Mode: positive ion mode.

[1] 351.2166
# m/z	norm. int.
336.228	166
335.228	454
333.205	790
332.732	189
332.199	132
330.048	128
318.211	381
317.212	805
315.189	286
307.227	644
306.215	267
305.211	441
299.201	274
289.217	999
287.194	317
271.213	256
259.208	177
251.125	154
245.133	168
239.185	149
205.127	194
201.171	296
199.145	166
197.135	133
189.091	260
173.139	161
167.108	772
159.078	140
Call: C20H31O5+; most likely C20H30O5 as [M+H]+. No structure assigned. Elutes at 300 s.

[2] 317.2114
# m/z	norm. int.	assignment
317.210	999	precursor
299.197	25	C20H27O2+ loss of H2O
273.219	12	C19H29O+ loss of CO2
272.207	40
271.206	239	C19H27O+ loss of CH2O2
257.187	14
256.182	36
254.195	12
253.193	19	C19H25+ loss of CH2O2 + H2O
243.207	59
243.140	11	C16H19O2+ loss of C4H10O
229.194	11	C17H25+ loss of C3H4O3
229.157	11	C16H21O+ loss of C4H8O2
215.143	23	C15H19O+
213.162	11	C16H21+
213.127	17	C15H17O+
211.146	19	C16H19+
201.162	12	C15H21+
199.158	13
197.132	19	C15H17+
195.119	10
185.132	13	C14H17+
173.131	22	C13H17+
171.117	29	C13H15+
161.134	15	C12H17+
131.088	36
119.090	10
83.093	10
Call: C20H29O3+; most likely C20H28O3 as [M+H]+. No structure assigned. (p = 0.89). Elutes at 311 s.
Structure candidates for C20H28O3 [M+H]+, most likely first: 25% 7-oxo-13-epi-pimara-8,15-dien-18-oic acid, C=CC1(C)CCC2=C(C1)C(=O)CC1C(C)(C(=O)O)CCCC21C; 17% Gibberellin A12 aldehyde, C=C1CC23CC1CCC2C1(C)CCCC(C)(C(=O)O)C1C3C=O; 7% C=CC1(C)CC2CCC3C(C)(C(=O)O)CCCC3(C)C2=CC1=O; 4% Rosenonolactone, C=CC1(C)CCC2(C)C(C1)C(=O)CC1C3(C)CCCC12OC3=O; 3% Aquilarabietic acid F, CC(C)C12CCC3C(=CC4OC(=O)C5(C)CCCC3(C)C45)C1O2; 44% not listed

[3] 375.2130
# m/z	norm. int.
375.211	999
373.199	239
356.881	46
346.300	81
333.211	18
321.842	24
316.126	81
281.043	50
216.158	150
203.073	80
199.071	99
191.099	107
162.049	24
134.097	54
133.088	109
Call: Composition C20H32NaO5+; not identified further. This ion alone may not settle the call. Elutes at 294 s.

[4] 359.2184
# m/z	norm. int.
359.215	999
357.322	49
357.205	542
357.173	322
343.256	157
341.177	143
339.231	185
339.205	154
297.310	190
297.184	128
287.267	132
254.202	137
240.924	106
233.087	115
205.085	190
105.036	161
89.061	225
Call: Tentative composition C20H32NaO4+. This scan alone may not settle the call. Elutes at 308 s.

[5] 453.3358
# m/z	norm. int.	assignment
453.336	999	precursor
451.374	193
409.342	350	C29H45O+ loss of CO2
408.325	189
407.332	728	C29H43O+ loss of CH2O2
392.300	182
379.268	180
339.075	238
267.209	213	C20H27+
255.211	236	C19H27+
236.179	363
235.169	583	C15H23O2+
219.173	381	C15H23O+
216.185	201
215.176	311
213.164	303	C16H21+
212.234	247
207.179	232
205.171	195
202.168	193
186.119	195
178.121	189
149.134	185	C11H17+
133.085	315
123.080	195	C8H11O+
121.105	236
99.083	226
89.061	379
Call: Tentative composition C30H45O3+. (p = 0.87). Elutes at 302 s.

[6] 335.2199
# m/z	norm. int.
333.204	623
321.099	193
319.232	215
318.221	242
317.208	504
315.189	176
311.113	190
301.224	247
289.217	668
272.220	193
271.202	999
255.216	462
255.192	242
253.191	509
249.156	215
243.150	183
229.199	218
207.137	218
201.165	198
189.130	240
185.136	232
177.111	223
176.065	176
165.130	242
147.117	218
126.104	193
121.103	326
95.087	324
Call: C20H31O4+; most likely C20H30O4 as [M+H]+. No structure assigned. Elutes at 309 s.

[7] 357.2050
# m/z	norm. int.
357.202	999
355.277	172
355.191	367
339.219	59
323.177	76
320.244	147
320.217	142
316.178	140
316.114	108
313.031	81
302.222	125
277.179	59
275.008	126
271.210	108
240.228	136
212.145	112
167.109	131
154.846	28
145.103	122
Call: Tentative composition C20H30NaO4+. This ion alone may not settle the call. Elutes at 293 s.

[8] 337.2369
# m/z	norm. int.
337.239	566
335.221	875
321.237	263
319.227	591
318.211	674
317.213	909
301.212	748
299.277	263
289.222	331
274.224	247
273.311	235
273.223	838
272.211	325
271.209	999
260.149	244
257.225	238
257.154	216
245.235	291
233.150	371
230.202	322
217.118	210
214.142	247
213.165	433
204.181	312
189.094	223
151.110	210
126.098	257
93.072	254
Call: Composition C20H33O4+; not identified further. Some main peaks are unassigned, so the spectrum may be mixed. Elutes at 298 s.

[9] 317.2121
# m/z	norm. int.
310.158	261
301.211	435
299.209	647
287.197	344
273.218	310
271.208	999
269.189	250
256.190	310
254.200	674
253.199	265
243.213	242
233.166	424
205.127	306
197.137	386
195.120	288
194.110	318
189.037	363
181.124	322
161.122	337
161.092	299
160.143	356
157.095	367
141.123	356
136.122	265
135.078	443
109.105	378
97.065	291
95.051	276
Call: Losses from the precursor: CH2O2 to 271.208, C2H2O3 to 243.213. Low-mass fragments fit 160.143 C7H18N3O+. Elutes at 308 s.

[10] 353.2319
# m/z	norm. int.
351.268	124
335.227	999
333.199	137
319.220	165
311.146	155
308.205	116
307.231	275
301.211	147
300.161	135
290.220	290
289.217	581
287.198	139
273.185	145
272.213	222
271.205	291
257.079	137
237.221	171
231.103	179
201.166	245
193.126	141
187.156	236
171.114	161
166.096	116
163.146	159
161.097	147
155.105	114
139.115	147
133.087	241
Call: C20H33O5+; most likely C20H32O5 as [M+H]+. No structure assigned. Some main peaks are unassigned, so the spectrum may be mixed. Elutes at 287 s.

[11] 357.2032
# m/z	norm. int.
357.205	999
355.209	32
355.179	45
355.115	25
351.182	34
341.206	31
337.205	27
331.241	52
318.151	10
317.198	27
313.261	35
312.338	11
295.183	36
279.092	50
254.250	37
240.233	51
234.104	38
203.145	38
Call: Tentative composition C20H30NaO4+. This ion alone may not settle the call. Elutes at 291 s.

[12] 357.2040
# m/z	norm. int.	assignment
357.202	999	precursor
355.279	14
355.190	37
340.254	30
339.192	230	C20H28NaO3+ loss of H2O
339.100	20
335.020	20
328.653	21
321.197	17
320.229	17
318.229	17
317.210	53
316.179	23
314.173	17
306.165	24
297.803	20
296.033	24
279.051	16
274.228	18
273.196	30
260.245	29
259.856	17
201.163	23
199.154	23
171.120	27
163.059	17
163.039	24	C9H7O3+
126.082	23
Call: Tentative composition C20H30NaO4+. This scan alone may not settle the call. (p = 0.78). Elutes at 311 s.

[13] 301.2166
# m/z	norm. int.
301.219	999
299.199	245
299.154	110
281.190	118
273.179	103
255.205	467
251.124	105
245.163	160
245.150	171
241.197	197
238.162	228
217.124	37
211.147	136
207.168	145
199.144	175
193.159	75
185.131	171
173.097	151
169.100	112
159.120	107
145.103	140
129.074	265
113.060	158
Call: Tentative composition C20H29O2+. Elutes at 299 s.

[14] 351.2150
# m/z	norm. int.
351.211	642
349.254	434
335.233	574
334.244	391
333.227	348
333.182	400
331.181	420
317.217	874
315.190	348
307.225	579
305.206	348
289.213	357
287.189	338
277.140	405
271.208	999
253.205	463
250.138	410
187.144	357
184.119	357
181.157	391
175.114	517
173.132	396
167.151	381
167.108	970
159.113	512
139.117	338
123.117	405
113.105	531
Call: Losses from the precursor: CO2 to 307.225. Low-mass fragments fit 113.105 C6H13N2+. Elutes at 293 s.

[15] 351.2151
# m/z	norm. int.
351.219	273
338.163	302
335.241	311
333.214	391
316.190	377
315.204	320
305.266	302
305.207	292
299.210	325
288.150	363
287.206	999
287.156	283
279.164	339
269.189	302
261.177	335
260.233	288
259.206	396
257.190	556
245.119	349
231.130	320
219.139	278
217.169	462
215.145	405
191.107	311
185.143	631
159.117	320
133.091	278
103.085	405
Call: Tentative composition C20H31O5+. Some main peaks are unassigned, so the spectrum may be mixed. Elutes at 307 s.

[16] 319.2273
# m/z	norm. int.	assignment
319.228	912	precursor
317.210	449
301.217	388	C20H29O2+ loss of H2O
274.225	281
273.222	999	C19H29O+ loss of CH2O2
272.213	144
271.207	213	C19H27O+ loss of CH4O2
263.165	63	C16H23O3+ loss of C4H8
256.216	75
255.211	544	C19H27+ loss of CH2O2 + H2O
253.194	90	C19H25+ loss of CH6O3
245.229	131	C18H29+ loss of C2H2O3
245.153	60	C16H21O2+ loss of C4H10O
217.154	65
217.125	58
215.147	151
200.155	94
199.150	371	C15H19+
193.128	89
191.145	117
173.133	115	C13H17+
161.132	77	C12H17+
151.119	59
137.098	79
133.103	75	C10H13+
131.087	61	C10H11+
123.119	96
109.103	105	C8H13+
Call: C20H31O3+; most likely C20H30O3 as [M+H]+. No structure assigned. (p = 0.78). Elutes at 289 s.
Structure candidates for C20H30O3 [M+H]+, most likely first: 13% Steviol, C=C1CC23CCC4C(C)(C(=O)O)CCCC4(C)C2CCC1(O)C3; 4% 12-Hydroxyabietic acid, CC(C)C1=CC2=CCC3C(C)(C(=O)O)CCCC3(C)C2CC1O; 4% C=CC1(C)C=C2CCC3C(C)(C(=O)O)CCCC3(C)C2CC1O; 79% not listed

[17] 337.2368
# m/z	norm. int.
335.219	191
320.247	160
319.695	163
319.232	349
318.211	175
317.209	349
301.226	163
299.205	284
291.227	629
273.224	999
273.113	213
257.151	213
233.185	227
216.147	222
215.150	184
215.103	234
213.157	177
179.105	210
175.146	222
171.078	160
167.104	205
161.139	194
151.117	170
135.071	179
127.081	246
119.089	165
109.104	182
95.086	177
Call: Tentative composition C20H33O4+. Some main peaks are unassigned, so the spectrum may be mixed. Elutes at 307 s.

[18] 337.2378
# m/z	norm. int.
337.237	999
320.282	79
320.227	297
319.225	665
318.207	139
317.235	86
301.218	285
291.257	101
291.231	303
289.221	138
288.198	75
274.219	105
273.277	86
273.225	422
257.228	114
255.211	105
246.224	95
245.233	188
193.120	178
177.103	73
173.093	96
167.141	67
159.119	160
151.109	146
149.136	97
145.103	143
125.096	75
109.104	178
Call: C20H33O4+; most likely C20H32O4 as [M+H]+. No structure assigned. Elutes at 312 s.

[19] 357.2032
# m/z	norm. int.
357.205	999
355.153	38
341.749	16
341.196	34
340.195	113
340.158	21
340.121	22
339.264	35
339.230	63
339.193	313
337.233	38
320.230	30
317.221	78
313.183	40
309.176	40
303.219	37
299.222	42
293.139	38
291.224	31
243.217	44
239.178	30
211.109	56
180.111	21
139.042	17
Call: Tentative composition C20H30NaO4+. Elutes at 312 s.

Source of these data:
Organism or sample type: Homo sapiens
Mass spectrometer: maXis
Preparation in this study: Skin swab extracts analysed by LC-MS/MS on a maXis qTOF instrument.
Run details: material: skin swab extract
Title: skin swabs
